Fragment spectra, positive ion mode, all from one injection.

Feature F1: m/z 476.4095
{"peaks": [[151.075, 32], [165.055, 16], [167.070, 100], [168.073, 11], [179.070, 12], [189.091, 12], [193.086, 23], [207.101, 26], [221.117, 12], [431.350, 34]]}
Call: Tentative composition C30H54NO3+. This scan alone may not settle the call. Confidence 0.81. RT = 9.2 min.
Peaks: m/z 151.075 C9H11O2+; m/z 165.055 C9H9O3+; m/z 167.070 C9H11O3+; m/z 179.070 C10H11O3+; m/z 189.091 C12H13O2+; m/z 193.086 C11H13O3+; m/z 207.101 C12H15O3+; m/z 221.117 C13H17O3+; m/z 431.350 C28H47O3+ loss of C2H7N

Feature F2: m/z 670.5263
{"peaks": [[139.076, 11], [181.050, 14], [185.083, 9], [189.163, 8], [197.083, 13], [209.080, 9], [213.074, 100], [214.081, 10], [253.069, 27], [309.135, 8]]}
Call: Tentative composition C38H72NO8+. This scan alone may not settle the call. RT = 9.3 min

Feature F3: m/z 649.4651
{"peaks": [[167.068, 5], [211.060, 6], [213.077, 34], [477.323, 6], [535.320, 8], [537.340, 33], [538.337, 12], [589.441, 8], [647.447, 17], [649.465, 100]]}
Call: No formula scored well. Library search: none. RT = 9.3 min

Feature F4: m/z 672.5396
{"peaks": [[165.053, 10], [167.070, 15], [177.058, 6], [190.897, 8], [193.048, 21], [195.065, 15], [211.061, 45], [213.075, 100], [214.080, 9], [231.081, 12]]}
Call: Tentative composition C38H74NO8+. Confidence 0.63. RT = 9.3 min.
Peaks: m/z 167.070 C9H11O3+; m/z 193.048 C10H9O4+; m/z 195.065 C10H11O4+; m/z 211.061 C10H11O5+; m/z 213.075 C10H13O5+

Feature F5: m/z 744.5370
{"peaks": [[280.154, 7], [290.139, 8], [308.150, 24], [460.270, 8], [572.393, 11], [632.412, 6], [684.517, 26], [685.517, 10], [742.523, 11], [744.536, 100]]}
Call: Neutral losses: C2H4O2 to 684.517. No formula scored well. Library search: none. RT = 9.4 min

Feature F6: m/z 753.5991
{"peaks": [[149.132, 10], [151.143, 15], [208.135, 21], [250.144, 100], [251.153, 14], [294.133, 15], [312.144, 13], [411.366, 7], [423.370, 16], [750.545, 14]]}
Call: Tentatively the lipid HexCer 37:4;O2 (C43H77NO8, [M+NH4]+). This scan alone may not settle the call. Confidence 0.69. RT = 9.4 min.
Peaks: m/z 149.132 C11H17+; m/z 250.144 C14H20NO3+; m/z 251.153 C17H19N2+; m/z 294.133 C15H20NO5+; m/z 312.144 C15H22NO6+

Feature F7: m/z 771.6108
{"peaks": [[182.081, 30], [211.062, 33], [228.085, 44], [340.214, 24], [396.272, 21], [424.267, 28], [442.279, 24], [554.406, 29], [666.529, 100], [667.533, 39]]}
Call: No formula scored well. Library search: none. RT = 9.5 min

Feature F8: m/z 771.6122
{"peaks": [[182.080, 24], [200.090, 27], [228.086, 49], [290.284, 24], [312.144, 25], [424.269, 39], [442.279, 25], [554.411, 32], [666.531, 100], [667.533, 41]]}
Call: Tentatively the lipid HexCer 38:2;O3 (C44H83NO9, [M+H]+). The selected precursor is its M+1 isotope peak. Confidence 0.63. RT = 9.5 min

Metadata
Source: Atta texana
MS platform: maXis
Setting: fungus garden layer D
Method: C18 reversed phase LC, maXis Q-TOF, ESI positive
Material: fungus garden
Extract: dichloromethane-methanol (2:1)
Study: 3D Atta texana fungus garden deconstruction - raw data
Keywords: Atta texana, Fungus-growing Atta texana
